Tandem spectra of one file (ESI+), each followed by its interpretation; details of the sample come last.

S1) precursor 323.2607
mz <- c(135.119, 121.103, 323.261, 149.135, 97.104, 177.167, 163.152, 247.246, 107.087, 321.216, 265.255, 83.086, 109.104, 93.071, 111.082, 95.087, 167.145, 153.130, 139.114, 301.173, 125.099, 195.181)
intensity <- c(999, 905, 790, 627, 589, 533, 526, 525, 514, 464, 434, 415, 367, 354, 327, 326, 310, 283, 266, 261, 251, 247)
Ion formula probably C20H35O3+. A better scan would help confirm this. Retention time: 7.2 min.

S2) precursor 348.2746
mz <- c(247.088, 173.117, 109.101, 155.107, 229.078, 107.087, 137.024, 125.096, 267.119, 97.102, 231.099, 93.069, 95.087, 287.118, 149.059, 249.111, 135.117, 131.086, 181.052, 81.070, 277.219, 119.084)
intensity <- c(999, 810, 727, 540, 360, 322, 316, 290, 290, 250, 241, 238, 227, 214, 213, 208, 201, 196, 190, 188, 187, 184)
C18H38NO5+; most likely C18H34O5 as [M+NH4]+. No structure assigned. Retention time: 4.7 min.
Assigned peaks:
  277.219 = C18H29O2+ (loss of H9NO3)
  173.117 = C9H17O3+
  155.107 = C9H15O2+
  149.059 = C9H9O2+
  135.117 = C10H15+
  131.086 = C10H11+
  125.096 = C8H13O+
  119.084 = C9H11+
  109.101 = C8H13+
  107.087 = C8H11+
  97.102 = C7H13+
  95.087 = C7H11+
  93.069 = C7H9+
  81.070 = C6H9+

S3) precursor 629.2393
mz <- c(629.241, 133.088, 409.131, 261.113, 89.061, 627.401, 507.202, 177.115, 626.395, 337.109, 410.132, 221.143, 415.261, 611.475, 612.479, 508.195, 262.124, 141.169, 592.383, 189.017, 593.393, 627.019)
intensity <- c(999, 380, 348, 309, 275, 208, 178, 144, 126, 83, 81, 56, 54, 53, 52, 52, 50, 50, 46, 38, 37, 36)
[2M+H]+ of C18H18O5; best candidate, uncertain: Diethylene glycol dibenzoate, O=C(OCCOCCOC(=O)c1ccccc1)c1ccccc1. This ion alone may not settle the call. Retention time: 7.8 min.
Assigned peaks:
  629.241 = precursor
  507.202 = C29H31O8+
  409.131 = C23H21O7+
  337.109 = C20H17O5+
  261.113 = C15H17O4+

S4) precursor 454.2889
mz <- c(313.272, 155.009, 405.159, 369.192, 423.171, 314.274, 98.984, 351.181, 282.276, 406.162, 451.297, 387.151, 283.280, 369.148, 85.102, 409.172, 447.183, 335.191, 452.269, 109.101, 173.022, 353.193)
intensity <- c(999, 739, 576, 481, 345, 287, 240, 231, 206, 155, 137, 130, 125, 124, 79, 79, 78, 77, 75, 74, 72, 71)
Ion formula probably C21H45NO7P+. Class: Glycerophospholipids. Retention time: 6.5 min.
Assigned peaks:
  313.272 = C19H37O3+
  155.009 = C3H8O5P+
  109.101 = C8H13+
  98.984 = H4O4P+
  85.102 = C6H13+

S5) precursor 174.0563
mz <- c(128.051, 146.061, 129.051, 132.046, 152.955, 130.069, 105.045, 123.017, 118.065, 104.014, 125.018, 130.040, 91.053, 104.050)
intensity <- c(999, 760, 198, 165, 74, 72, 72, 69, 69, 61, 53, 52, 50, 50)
Ion formula probably C7H12NO2S+. Retention time: 2.6 min.

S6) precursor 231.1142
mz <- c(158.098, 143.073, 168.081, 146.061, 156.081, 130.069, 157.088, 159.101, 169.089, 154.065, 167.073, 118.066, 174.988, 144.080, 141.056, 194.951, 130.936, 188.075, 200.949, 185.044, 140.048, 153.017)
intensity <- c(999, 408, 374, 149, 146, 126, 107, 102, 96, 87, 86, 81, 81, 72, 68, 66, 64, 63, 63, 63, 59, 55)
[M+H]+ of C13H14N2O2, probably Tetrahydroharman-3-carboxylic acid, CC1NC(C(=O)O)Cc2c1[nH]c1ccccc21. Retention time: 1.9 min.
Chance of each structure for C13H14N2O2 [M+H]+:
  Tetrahydroharman-3-carboxylic acid, CC1NC(C(=O)O)Cc2c1[nH]c1ccccc21 0.84
  other 0.16
Assigned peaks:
  168.081 = C12H10N+ (loss of CH5NO2)
  158.098 = C11H12N+ (loss of C2H3NO2)
  156.081 = C11H10N+ (loss of C2H5NO2)
  154.065 = C11H8N+ (loss of C2H7NO2)
  146.061 = C9H8NO+ (loss of C4H7NO)
  144.080 = C10H10N+ (loss of C3H5NO2)
  140.048 = C10H6N+ (loss of C3H9NO2)
  118.066 = C8H8N+

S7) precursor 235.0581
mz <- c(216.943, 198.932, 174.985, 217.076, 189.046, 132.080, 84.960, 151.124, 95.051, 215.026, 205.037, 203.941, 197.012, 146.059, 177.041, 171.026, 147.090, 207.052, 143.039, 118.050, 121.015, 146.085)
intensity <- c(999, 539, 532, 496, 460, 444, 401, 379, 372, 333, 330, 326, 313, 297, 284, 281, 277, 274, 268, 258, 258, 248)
Ion formula probably C10H12NaO5+. This ion alone may not settle the call. Retention time: 0.9 min.

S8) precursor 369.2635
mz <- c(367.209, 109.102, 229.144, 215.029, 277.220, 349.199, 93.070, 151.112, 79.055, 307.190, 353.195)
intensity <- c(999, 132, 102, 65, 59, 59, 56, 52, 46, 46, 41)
Ion formula probably C21H37O5+. A better scan would help confirm this. Some main peaks are unassigned, so the spectrum may be mixed. Retention time: 4.5 min.

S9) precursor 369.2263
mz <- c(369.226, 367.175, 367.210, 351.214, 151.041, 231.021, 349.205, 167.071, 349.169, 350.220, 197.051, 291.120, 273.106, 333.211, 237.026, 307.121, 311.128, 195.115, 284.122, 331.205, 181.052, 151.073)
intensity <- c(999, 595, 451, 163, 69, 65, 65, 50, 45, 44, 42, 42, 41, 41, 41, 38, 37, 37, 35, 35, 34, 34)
Ion formula probably C18H34NaO6+. A better scan would help confirm this. Retention time: 3.1 min.

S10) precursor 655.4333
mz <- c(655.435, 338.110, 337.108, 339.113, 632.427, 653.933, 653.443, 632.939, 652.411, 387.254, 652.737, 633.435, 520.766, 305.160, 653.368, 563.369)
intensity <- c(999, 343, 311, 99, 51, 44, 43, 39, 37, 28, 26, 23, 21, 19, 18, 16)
Ion formula probably C36H65KNaO6+. This ion alone may not settle the call. Retention time: 9.0 min.

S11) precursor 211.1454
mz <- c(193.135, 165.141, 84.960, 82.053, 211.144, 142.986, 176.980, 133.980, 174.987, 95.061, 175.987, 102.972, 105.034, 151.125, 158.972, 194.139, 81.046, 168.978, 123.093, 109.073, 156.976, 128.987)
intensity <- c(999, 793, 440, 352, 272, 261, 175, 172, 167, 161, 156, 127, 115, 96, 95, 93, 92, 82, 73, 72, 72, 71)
C11H19N2O2+; most likely C11H18N2O2 as [M+H]+. No structure assigned. Retention time: 2.0 min.

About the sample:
Organism or sample type: Homo sapiens
MS platform: impact
Sample: material: Stool; method: C18 RP-UHPLC, positive mode, Bruker Maxis Impact
Data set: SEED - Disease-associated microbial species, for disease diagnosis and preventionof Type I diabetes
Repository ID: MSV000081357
